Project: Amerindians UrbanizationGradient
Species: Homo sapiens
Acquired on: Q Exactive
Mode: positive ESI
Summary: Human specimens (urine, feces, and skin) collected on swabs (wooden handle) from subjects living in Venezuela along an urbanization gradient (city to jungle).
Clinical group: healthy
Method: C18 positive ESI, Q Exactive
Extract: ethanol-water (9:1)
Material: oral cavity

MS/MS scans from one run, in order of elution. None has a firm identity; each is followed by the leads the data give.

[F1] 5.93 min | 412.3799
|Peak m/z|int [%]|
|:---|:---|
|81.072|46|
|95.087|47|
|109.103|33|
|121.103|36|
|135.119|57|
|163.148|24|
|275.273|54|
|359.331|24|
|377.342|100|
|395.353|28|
Mass differences fit NH3 to 395.353, H2O + NH3 to 377.342. By mass alone: 163.148 C12H19+. No confident formula. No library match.

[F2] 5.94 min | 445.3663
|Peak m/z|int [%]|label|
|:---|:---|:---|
|57.070|39|C4H9+|
|69.070|62|C5H9+|
|81.070|57|C6H9+|
|95.086|68|C7H11+|
|97.065|69|C6H9O+|
|125.060|100|C7H9O2+|
|143.070|67|C7H11O3+|
|291.268|54|C20H35O+ (loss of C9H14O2)|
|426.345|92||
|427.355|71||
Ion C29H49O3+, likely [M+H]+ of C29H48O3; structure open.

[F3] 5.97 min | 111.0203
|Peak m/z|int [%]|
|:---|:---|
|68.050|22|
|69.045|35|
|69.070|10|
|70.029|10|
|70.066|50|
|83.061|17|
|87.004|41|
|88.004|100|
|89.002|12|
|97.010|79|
No confident formula. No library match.

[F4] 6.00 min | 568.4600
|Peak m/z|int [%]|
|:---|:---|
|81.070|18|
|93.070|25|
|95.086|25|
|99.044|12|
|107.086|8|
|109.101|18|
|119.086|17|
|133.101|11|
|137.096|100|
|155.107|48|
By mass alone: 119.086 C9H11+, 109.101 C8H13+, 107.086 C8H11+, 99.044 C5H7O2+, 95.086 C7H11+, 93.070 C7H9+, 81.070 C6H9+. Candidate ion formulas, none certain: C33H62NO6+, score 0.20. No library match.

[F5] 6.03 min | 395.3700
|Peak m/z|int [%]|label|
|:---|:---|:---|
|81.070|60|C6H9+|
|83.086|42|C6H11+|
|95.086|55|C7H11+|
|97.101|32|C7H13+|
|105.070|31|C8H9+|
|109.101|33|C8H13+|
|133.101|36||
|145.101|43|C11H13+|
|159.117|56|C12H15+|
|395.369|100|C29H47+ (precursor)|
Ion C29H47+, likely [M+H-2H2O]+ of C29H50O2; structure open. Likely class: Steroids and steroid derivatives.

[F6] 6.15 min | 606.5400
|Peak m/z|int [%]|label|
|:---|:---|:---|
|57.070|47|C4H9+|
|71.086|64|C5H11+|
|81.070|25|C6H9+|
|85.101|60|C6H13+|
|87.044|30|C4H7O2+|
|89.060|100||
|133.086|37||
|151.097|58|C6H15O4+|
|291.253|59|C16H35O4+|
|325.274|85|C20H37O3+|
A weak lead: Cer 36:0;O3, C36H73NO4, [M+Na]+. This ion alone may not settle the call.

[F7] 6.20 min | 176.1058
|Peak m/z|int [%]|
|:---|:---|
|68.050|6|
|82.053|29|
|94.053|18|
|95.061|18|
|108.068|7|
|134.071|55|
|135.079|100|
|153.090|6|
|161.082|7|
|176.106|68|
By mass alone: 134.071 C7H8N3+, 68.050 C4H6N+. No confident formula. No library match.

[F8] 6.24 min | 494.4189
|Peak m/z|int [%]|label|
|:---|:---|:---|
|81.070|63|C6H9+|
|95.086|100|C7H11+|
|97.065|36|C6H9O+|
|109.065|53|C7H9O+|
|111.080|48|C7H11O+|
|119.086|53|C9H11+|
|127.076|56|C7H11O2+|
|145.101|41|C11H13+|
|159.117|43|C12H15+|
|161.133|55|C12H17+|
Ion formula probably C30H56NO4+.

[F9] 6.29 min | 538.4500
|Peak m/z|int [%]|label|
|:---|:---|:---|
|81.070|36|C6H9+|
|85.065|31|C5H9O+|
|99.044|100|C5H7O2+|
|101.060|43|C5H9O2+|
|113.060|37|C6H9O2+|
|133.101|50||
|175.112|62|C12H15O+|
|193.122|70|C12H17O2+|
|211.133|74|C12H19O3+|
|282.278|38|C18H36NO+|
Ion formula probably C32H60NO5+. A better scan would help confirm this.

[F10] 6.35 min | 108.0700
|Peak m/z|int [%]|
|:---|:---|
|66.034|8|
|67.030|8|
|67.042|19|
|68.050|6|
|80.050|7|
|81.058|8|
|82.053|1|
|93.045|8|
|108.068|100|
By mass alone: 93.045 C5H5N2+, 80.050 C5H6N+, 68.050 C4H6N+, 67.030 C3H3N2+, 66.034 C4H4N+. No confident formula. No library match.

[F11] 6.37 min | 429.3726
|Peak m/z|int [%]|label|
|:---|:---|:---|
|69.070|5|C5H9+|
|71.086|4|C5H11+|
|81.070|11|C6H9+|
|95.086|11|C7H11+|
|109.101|6|C8H13+|
|159.117|5|C12H15+|
|175.112|7|C12H15O+|
|393.352|5|C29H45+ (loss of 2 H2O)|
|411.362|9|C29H47O+ (loss of H2O)|
|429.373|100|C29H49O2+ (precursor)|
[M+H]+ of C29H48O2; a weak lead is CCC(CCC(C)C1CCC2C3C(=O)C=C4CC(O)CCC4(C)C3CCC12C)C(C)C or something close to it. Likely class: Steroids and steroid derivatives.
Candidates for C29H48O2 [M+H]+, with the chance of each: CCC(CCC(C)C1CCC2C3C(=O)C=C4CC(O)CCC4(C)C3CCC12C)C(C)C (0.40); Stigmastane-3,6-dione, CCC(CCC(C)C1CCC2C3CC(=O)C4CC(=O)CCC4(C)C3CCC12C)C(C)C (0.08); CCC(CCC(C)C1CCC2C3C(C=O)=C4CC(O)CCC4(C)C3CCC12C)C(C)C (0.04); CCC(CCC(C)C1CCC2C3C(=O)C(=O)C4CCCCC4(C)C3CCC12C)C(C)C (0.03); none of these (0.45)

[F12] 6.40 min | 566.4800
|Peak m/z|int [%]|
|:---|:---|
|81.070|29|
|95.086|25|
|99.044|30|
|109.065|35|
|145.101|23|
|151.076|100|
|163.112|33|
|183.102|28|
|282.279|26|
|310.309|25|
Candidate ion formulas, none certain: C34H64NO5+, score 0.54. If right, neutral C34H60O5, [M+NH4]+. Assuming C34H64NO5+: fragment formulas: 310.309 C20H40NO+, 282.279 C18H36NO+, 183.102 C10H15O3+, 163.112 C11H15O+, 151.076 C9H11O2+, 145.101 C11H13+, 109.065 C7H9O+, 99.044 C5H7O2+, 95.086 C7H11+, 81.070 C6H9+. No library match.

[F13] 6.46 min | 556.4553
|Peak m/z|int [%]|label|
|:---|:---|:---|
|81.070|33|C6H9+|
|87.044|68|C4H7O2+|
|95.086|13|C7H11+|
|109.101|15|C8H13+|
|149.096|24|C10H13O+|
|163.112|17|C11H15O+|
|167.107|24|C10H15O2+|
|191.107|25|C12H15O2+|
|209.117|100|C12H17O3+|
|521.420|76|C32H57O5+ (loss of H2O + NH3)|
Ion C32H62NO6+, likely [M+NH4]+ of C32H58O6; structure open.

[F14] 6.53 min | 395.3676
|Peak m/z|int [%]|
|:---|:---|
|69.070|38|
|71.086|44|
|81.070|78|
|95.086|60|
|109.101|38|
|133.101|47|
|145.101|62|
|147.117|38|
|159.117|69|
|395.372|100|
Candidate ion formulas, none certain: C29H47+, score 0.88. Assuming C29H47+: fragment formulas: 159.117 C12H15+, 147.117 C11H15+, 145.101 C11H13+, 109.101 C8H13+, 95.086 C7H11+, 81.070 C6H9+, 71.086 C5H11+, 69.070 C5H9+. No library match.

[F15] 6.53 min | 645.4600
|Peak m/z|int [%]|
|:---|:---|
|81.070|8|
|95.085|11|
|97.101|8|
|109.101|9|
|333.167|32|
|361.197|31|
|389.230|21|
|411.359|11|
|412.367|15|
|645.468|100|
By mass alone: 109.101 C8H13+, 97.101 C7H13+, 95.085 C7H11+, 81.070 C6H9+. No confident formula. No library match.

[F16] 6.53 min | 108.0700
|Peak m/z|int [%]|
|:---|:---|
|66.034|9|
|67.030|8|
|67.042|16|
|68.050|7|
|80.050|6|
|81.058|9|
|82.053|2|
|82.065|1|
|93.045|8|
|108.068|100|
By mass alone: 93.045 C5H5N2+, 80.050 C5H6N+, 68.050 C4H6N+, 67.030 C3H3N2+, 66.034 C4H4N+. No confident formula. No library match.

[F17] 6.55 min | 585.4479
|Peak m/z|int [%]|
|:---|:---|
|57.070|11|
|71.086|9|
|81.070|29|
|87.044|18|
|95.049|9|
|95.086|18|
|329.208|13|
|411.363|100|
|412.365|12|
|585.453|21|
By mass alone: 95.086 C7H11+, 87.044 C4H7O2+, 81.070 C6H9+, 71.086 C5H11+, 57.070 C4H9+. Candidate ion formulas, none certain: C32H61N2O7+, score 0.26. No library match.

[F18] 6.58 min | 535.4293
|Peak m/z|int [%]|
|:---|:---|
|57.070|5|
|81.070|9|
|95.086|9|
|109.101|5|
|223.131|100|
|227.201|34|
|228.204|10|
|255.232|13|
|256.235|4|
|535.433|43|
By mass alone: 95.086 C7H11+, 81.070 C6H9+. No confident formula. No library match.

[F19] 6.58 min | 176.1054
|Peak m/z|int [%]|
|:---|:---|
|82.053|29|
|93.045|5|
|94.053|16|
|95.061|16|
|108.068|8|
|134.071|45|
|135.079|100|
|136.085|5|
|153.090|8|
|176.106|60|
By mass alone: 134.071 C7H8N3+. No confident formula. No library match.

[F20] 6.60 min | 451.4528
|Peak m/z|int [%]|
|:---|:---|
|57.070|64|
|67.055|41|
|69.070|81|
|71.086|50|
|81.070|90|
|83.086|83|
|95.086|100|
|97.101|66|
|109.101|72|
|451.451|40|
Candidate ion formulas, none certain: C30H59O2+, score 0.85. Assuming C30H59O2+: assigned ions: 109.101 C8H13+, 97.101 C7H13+, 95.086 C7H11+, 83.086 C6H11+, 81.070 C6H9+, 71.086 C5H11+, 69.070 C5H9+, 67.055 C5H7+, 57.070 C4H9+. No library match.

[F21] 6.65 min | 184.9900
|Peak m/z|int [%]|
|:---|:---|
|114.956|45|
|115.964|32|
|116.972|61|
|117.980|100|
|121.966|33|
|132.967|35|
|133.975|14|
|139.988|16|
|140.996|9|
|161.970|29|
Likely inorganic or metal-containing ion.

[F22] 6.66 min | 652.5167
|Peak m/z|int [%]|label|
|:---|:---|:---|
|81.070|36|C6H9+|
|87.044|46|C4H7O2+|
|89.060|46||
|141.091|35|C8H13O2+|
|145.101|35|C11H13+|
|151.112|45|C10H15O+|
|153.091|54|C9H13O2+|
|183.102|40|C10H15O3+|
|279.159|35|C16H23O4+|
|361.238|100||
Ion formula probably C38H70NO7+. A better scan would help confirm this.

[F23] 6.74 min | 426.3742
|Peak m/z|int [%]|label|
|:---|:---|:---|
|69.070|14|C5H9+|
|81.070|16|C6H9+|
|83.086|15|C6H11+|
|95.086|27|C7H11+|
|97.101|17|C7H13+|
|109.101|16|C8H13+|
|159.117|33|C12H15+|
|367.336|33|C27H43+ (loss of C2H5NO)|
|384.361|28|C27H46N+ (loss of C2H2O)|
|426.374|100|C29H48NO+ (precursor)|
Ion formula probably C29H48NO+. Likely class: Steroids and steroid derivatives.
Candidates, with the chance of each: CC(=O)NC1CCC2(C)C(=CC=C3C2CCC2(C)C3CCC2C(C)CCCC(C)C)C1 as [M+H]+ (0.07); CC(=O)NC1CC2C3CCC(C(C)CCCC(C)C)C3(C)CCC2C2(C)CCC(O)CC12O as [M+H-2H2O]+ (0.04); none of these (0.89)

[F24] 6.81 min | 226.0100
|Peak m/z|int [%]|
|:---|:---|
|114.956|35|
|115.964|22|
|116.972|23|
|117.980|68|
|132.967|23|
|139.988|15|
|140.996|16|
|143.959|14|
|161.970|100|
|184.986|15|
Likely inorganic or metal-containing ion.

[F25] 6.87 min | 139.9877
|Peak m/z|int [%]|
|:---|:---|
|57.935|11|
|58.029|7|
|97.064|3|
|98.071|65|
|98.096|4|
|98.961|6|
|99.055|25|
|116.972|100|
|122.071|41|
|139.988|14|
Likely inorganic or metal-containing ion. A better scan would help confirm this.

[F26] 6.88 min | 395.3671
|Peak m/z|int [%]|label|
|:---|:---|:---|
|57.070|31|C4H9+|
|71.086|32|C5H11+|
|81.070|66|C6H9+|
|95.086|36|C7H11+|
|109.101|25|C8H13+|
|133.101|43||
|145.101|65|C11H13+|
|147.117|36|C11H15+|
|159.117|63|C12H15+|
|395.368|100|C29H47+ (precursor)|
Ion C29H47+, likely [M+H-2H2O]+ of C29H50O2; structure open. Likely class: Steroids and steroid derivatives.

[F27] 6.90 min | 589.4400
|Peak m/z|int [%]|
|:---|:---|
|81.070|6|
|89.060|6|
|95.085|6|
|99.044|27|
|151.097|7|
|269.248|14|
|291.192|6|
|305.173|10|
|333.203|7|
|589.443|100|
By mass alone: 95.085 C7H11+, 89.060 C4H9O2+, 81.070 C6H9+. No confident formula. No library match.

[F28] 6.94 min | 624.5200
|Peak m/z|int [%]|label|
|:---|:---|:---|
|149.096|20|C10H13O+|
|151.112|20|C10H15O+|
|153.091|30|C9H13O2+|
|165.091|32|C10H13O2+|
|167.107|43|C10H15O2+|
|183.102|100|C10H15O3+|
|195.102|70|C11H15O3+|
|213.112|19|C11H17O4+|
|277.180|41|C17H25O3+|
|295.190|27|C17H27O4+|
Ion formula probably C37H70NO6+.

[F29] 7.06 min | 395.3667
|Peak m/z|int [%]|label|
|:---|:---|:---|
|57.070|21|C4H9+|
|71.086|19|C5H11+|
|81.070|39|C6H9+|
|95.086|25|C7H11+|
|133.101|28||
|145.101|37|C11H13+|
|147.117|21|C11H15+|
|159.117|33|C12H15+|
|354.373|100||
|395.369|51|C29H47+ (precursor)|
Ion C29H47+, likely [M+H-2H2O]+ of C29H50O2; structure open. Likely class: Steroids and steroid derivatives. A better scan would help confirm this.

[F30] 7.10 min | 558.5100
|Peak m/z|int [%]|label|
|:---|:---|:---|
|57.070|31|C4H9+|
|71.086|32|C5H11+|
|81.070|15|C6H9+|
|85.101|24|C6H13+|
|87.044|23|C4H7O2+|
|89.060|100||
|133.086|26||
|151.097|65|C6H15O4+|
|251.237|77|C17H31O+|
|291.252|24|C16H35O4+|
Ion C33H68NO5+, likely [M+NH4]+ of C33H64O5; structure open.

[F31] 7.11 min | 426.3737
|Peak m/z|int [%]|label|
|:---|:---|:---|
|57.070|8|C4H9+|
|81.070|13|C6H9+|
|83.086|9|C6H11+|
|95.086|18|C7H11+|
|97.101|10|C7H13+|
|109.101|12|C8H13+|
|159.117|27|C12H15+|
|367.336|31|C27H43+ (loss of C2H5NO)|
|384.363|29|C27H46N+ (loss of C2H2O)|
|426.374|100|C29H48NO+ (precursor)|
Ion formula probably C29H48NO+. Likely class: Steroids and steroid derivatives.
Candidates, with the chance of each: CC(=O)NC1CCC2(C)C(=CC=C3C2CCC2(C)C3CCC2C(C)CCCC(C)C)C1 as [M+H]+ (0.07); CC(=O)NC1CC2C3CCC(C(C)CCCC(C)C)C3(C)CCC2C2(C)CCC(O)CC12O as [M+H-2H2O]+ (0.04); none of these (0.89)

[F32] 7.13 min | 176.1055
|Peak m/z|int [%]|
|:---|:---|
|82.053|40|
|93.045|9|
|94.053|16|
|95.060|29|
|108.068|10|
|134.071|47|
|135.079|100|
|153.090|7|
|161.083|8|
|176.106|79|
By mass alone: 134.071 C7H8N3+. No confident formula. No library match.

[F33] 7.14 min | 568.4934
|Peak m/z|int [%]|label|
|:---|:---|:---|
|85.065|30|C5H9O+|
|99.044|100|C5H7O2+|
|101.060|41|C5H9O2+|
|113.060|33|C6H9O2+|
|133.101|45||
|147.117|19|C11H15+|
|151.112|15|C10H15O+|
|175.112|51|C12H15O+|
|193.122|70|C12H17O2+|
|211.133|83|C12H19O3+|
Ion formula probably C34H66NO5+. Likely class: Carboxylic acids and derivatives. A better scan would help confirm this.

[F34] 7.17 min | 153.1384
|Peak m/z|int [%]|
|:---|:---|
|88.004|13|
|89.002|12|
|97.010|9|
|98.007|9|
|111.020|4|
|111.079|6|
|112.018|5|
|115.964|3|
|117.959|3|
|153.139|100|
Ion formula probably C9H17N2+. This ion alone may not settle the call.
